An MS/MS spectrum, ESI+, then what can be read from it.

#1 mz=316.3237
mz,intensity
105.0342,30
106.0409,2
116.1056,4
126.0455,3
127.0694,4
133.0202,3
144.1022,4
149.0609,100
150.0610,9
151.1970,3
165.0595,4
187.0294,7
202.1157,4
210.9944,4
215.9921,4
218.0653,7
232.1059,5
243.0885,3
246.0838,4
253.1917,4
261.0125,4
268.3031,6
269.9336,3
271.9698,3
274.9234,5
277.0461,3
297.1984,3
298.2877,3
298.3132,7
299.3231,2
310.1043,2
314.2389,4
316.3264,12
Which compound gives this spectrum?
Tentative composition C19H42NO2+. A better scan would help confirm this. Retention 5.8 min.

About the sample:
Source: Homo sapiens
MS platform: impact
Study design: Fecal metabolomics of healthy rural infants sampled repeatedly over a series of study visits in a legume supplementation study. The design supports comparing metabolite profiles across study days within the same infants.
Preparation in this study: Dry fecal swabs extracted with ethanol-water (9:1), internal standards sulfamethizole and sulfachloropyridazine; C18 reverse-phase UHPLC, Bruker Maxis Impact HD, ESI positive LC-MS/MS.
Material: feces
Extract: ethanol-water (9:1)
Time: day 6
Clinical group: healthy
Method: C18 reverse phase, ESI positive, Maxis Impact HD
Project: Malawi Legume Study
Accession: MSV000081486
